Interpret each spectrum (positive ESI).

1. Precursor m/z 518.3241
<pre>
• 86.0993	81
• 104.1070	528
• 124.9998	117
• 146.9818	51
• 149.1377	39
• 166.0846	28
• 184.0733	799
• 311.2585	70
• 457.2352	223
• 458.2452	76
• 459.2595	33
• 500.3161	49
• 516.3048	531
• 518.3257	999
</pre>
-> Ion C26H49NO7P+, likely [M+H]+ of C26H48NO7P; structure open. Class: Glycerophospholipids. Estimated probability 0.79. RT 437 s.
Annotated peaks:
104.1070 C5H14NO+
124.9998 C2H6O4P+
184.0733 C5H15NO4P+
311.2585 C19H35O3+
518.3257 C26H49NO7P+ (precursor)

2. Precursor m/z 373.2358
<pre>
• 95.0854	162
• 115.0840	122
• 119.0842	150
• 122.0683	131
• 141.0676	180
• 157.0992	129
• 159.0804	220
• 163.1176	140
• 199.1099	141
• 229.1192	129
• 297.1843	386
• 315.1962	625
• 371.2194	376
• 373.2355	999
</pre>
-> Tentative composition C21H34NaO4+. A better scan would help confirm this. RT 439 s.

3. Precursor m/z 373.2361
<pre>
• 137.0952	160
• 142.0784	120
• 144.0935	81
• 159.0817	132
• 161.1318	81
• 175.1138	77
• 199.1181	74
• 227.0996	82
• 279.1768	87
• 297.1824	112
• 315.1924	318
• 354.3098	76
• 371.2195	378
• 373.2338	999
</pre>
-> Tentative composition C21H34NaO4+. A better scan would help confirm this. RT 439 s.

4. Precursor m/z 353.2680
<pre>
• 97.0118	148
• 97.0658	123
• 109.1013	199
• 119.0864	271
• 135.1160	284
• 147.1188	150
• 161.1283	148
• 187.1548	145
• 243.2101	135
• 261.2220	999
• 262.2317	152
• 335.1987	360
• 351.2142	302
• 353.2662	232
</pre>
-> Tentative composition C21H37O4+. Estimated probability 0.72. RT 440 s.
Annotated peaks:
97.0658 C6H9O+
109.1013 C8H13+
119.0864 C9H11+
135.1160 C10H15+
243.2101 C18H27+
261.2220 C18H29O+
353.2662 C21H37O4+ (precursor)

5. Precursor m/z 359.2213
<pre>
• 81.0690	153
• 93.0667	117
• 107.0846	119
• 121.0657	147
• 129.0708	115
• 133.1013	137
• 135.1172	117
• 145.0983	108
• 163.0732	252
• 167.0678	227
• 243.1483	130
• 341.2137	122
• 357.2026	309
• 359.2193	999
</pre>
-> Fragments with one fitting formula: 135.1172 C10H15+, 133.1013 C10H13+. RT 441 s.

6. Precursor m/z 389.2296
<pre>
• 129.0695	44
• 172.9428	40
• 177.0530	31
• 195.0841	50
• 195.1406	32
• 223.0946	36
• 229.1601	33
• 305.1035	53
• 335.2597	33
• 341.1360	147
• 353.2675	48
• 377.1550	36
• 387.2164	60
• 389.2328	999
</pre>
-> Fragments with one fitting formula: 129.0695 C10H9+. RT 442 s.

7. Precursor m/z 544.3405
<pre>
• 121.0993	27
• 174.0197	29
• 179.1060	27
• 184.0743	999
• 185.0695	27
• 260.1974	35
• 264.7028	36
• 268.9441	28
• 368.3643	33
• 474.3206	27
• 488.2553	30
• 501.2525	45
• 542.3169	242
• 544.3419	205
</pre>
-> Ion C28H51NO7P+, likely [M+H]+ of C28H50NO7P; structure open. Estimated probability 0.86. RT 443 s.
Annotated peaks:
184.0743 C5H15NO4P+
544.3419 C28H51NO7P+ (precursor)

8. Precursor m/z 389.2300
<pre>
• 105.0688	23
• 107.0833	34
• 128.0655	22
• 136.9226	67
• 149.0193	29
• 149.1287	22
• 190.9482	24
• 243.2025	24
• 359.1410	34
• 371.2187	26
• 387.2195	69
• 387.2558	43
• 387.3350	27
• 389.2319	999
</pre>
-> Neutral losses: H2O to 371.2187. Fragments with one fitting formula: 149.1287 C6H17N2O2+. RT 444 s.

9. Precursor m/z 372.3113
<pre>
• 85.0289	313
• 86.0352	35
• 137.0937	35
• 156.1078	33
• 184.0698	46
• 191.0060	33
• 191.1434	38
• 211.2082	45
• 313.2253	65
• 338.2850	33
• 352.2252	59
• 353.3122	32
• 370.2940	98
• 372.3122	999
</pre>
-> Tentative composition C21H42NO4+. RT 445 s.

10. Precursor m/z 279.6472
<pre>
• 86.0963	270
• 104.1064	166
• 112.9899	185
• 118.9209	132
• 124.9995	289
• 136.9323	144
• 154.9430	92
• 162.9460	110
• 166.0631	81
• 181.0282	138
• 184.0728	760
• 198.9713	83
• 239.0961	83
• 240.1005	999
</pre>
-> Unknown. RT 447 s.

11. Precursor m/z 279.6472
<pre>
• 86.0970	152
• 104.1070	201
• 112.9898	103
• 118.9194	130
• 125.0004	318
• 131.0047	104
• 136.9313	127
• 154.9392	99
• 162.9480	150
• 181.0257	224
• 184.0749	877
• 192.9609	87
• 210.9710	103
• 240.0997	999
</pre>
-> Unknown. RT 448 s.

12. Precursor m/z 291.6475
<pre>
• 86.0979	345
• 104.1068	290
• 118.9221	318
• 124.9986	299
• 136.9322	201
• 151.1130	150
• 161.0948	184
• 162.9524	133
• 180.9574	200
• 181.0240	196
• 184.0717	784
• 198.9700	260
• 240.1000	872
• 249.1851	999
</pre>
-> Unassigned. RT 449 s.

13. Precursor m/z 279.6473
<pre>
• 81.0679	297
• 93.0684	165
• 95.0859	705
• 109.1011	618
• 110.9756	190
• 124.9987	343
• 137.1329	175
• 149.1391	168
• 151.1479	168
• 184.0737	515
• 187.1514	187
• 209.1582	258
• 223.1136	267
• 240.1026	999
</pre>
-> Unknown. RT 450 s.

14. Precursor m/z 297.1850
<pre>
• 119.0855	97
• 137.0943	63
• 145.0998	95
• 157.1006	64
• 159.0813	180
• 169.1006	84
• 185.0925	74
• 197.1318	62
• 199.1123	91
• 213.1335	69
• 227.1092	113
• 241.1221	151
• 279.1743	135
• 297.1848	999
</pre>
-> [M+H]+ of C20H24O2; best candidate, uncertain: Exemestane, C=C1CC2C(CCC3(C)C(=O)CCC23)C2(C)C=CC(=O)C=C12. RT 450 s.

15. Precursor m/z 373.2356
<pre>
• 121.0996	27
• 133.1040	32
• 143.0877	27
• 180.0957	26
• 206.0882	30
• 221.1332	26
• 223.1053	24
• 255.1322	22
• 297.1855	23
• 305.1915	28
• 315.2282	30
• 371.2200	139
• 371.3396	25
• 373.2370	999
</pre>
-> Tentative composition C21H34NaO4+. RT 451 s.

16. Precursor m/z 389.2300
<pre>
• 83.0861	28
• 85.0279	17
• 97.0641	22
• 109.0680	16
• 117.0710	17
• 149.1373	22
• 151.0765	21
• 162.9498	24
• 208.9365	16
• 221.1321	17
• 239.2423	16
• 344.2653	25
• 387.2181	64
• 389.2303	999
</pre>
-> Tentative composition C21H34NaO5+. A better scan would help confirm this. RT 451 s.

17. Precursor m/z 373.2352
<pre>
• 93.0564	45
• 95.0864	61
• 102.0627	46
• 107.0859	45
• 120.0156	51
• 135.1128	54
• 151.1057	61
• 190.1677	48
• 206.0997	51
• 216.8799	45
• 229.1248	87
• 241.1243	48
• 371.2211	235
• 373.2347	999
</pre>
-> Tentative composition C21H34NaO4+. RT 452 s.

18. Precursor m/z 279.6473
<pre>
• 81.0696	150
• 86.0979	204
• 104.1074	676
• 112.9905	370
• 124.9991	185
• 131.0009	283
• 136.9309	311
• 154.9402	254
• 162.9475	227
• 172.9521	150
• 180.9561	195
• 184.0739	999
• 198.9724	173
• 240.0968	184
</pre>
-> No confident match or formula. RT 456 s.

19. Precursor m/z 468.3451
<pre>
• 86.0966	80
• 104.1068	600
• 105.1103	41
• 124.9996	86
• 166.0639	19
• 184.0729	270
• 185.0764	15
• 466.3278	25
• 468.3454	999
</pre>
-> A weak lead: LPC O-15:0, C23H50NO6P, [M+H]+. Estimated probability 0.53. RT 458 s.
Annotated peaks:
86.0966 C5H12N+
104.1068 C5H14NO+
124.9996 C2H6O4P+
184.0729 C5H15NO4P+
468.3454 C23H51NO6P+ (precursor)

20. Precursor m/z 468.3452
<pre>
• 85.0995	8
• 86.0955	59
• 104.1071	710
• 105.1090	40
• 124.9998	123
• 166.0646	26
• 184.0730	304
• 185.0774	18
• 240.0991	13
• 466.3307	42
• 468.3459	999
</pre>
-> Likely the lipid LPC O-15:0 (C23H50NO6P, [M+H]+). Estimated probability 0.81. RT 459 s.
Annotated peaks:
86.0955 C5H12N+
104.1071 C5H14NO+
124.9998 C2H6O4P+
184.0730 C5H15NO4P+
468.3459 C23H51NO6P+ (precursor)

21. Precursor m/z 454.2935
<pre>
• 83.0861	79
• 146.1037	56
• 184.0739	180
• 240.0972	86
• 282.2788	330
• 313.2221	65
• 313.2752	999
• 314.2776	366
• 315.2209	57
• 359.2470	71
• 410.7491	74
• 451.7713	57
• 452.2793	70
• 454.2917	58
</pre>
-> The ion is C21H45NO7P+. RT 460 s.

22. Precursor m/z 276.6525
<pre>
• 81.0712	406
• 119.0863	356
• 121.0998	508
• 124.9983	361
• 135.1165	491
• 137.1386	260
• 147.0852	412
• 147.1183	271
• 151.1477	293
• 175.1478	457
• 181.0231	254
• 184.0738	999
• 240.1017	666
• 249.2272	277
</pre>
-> No confident match or formula. RT 465 s.

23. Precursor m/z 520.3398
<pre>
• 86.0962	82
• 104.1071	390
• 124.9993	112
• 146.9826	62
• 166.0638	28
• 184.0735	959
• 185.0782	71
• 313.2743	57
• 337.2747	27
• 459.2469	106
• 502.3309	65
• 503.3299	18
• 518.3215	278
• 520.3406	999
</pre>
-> Ion C26H51NO7P+, likely [M+H]+ of C26H50NO7P; structure open. Estimated probability 0.95. RT 467 s.
Annotated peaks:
86.0962 C5H12N+
104.1071 C5H14NO+
124.9993 C2H6O4P+
184.0735 C5H15NO4P+
313.2743 C19H37O3+
502.3309 C26H49NO6P+
520.3406 C26H51NO7P+ (precursor)

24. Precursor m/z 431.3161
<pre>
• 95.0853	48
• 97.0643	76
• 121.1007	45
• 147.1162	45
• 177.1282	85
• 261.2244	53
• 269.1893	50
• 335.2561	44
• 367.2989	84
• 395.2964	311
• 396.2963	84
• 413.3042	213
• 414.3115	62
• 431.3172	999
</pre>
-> The ion is C27H43O4+. Class: Steroids and steroid derivatives. Estimated probability 1.00. RT 467 s.
Annotated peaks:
95.0853 C7H11+
97.0643 C6H9O+
121.1007 C9H13+
147.1162 C11H15+
177.1282 C12H17O+
269.1893 C19H25O+
367.2989 C26H39O+
413.3042 C27H41O3+
431.3172 C27H43O4+ (precursor)

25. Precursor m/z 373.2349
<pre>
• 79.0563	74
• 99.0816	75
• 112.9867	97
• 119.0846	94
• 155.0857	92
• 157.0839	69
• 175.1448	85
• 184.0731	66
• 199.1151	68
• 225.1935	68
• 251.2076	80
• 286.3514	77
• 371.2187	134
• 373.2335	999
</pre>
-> Fragments with one fitting formula: 155.0857 C12H11+. RT 469 s.

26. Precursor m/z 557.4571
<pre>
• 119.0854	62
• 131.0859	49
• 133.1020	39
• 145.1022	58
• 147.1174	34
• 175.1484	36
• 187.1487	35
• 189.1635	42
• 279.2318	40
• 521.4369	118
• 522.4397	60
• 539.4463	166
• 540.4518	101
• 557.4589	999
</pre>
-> Tentative composition C36H61O4+. Estimated probability 0.81. RT 476 s.
Annotated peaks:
119.0854 C9H11+
131.0859 C10H11+
133.1020 C10H13+
145.1022 C11H13+
147.1174 C11H15+
175.1484 C13H19+
187.1487 C14H19+
189.1635 C14H21+
279.2318 C18H31O2+
521.4369 C36H57O2+
539.4463 C36H59O3+
557.4589 C36H61O4+ (precursor)

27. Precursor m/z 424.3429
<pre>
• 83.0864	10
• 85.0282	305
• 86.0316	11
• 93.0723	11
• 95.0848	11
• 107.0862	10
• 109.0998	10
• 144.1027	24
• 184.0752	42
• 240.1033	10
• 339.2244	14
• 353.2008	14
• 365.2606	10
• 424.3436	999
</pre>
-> The ion is C25H46NO4+. Estimated probability 1.00. RT 476 s.
Annotated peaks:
85.0282 C4H5O2+
144.1027 C7H14NO2+
424.3436 C25H46NO4+ (precursor)

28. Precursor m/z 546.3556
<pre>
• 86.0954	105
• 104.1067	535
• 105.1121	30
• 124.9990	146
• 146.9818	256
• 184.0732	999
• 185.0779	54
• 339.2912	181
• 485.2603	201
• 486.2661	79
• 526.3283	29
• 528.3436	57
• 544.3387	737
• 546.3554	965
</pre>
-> A weak lead: LPC 20:3, C28H52NO7P, [M+H]+. Estimated probability 0.69. RT 481 s.
Annotated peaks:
104.1067 C5H14NO+
124.9990 C2H6O4P+
184.0732 C5H15NO4P+
528.3436 C28H51NO6P+
546.3554 C28H53NO7P+ (precursor)

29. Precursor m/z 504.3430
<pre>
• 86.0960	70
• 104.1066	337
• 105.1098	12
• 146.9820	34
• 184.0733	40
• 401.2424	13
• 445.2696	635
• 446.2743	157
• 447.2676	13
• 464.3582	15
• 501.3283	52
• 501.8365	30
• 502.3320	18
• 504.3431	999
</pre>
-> A weak lead: LPC O-16:0, C24H52NO6P, [M+Na]+. Estimated probability 0.61. RT 483 s.
Annotated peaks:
86.0960 C5H12N+
104.1066 C5H14NO+
146.9820 C2H5NaO4P+
445.2696 C21H43NaO6P+
504.3431 C24H52NNaO6P+ (precursor)

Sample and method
Source: Homo sapiens
Instrument: maXis 4G
Preparation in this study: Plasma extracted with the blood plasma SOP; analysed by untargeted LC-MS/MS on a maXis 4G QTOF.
Material: blood plasma
Clinical group: healthy
Data set: Nobel twin study blood plasma
Accession: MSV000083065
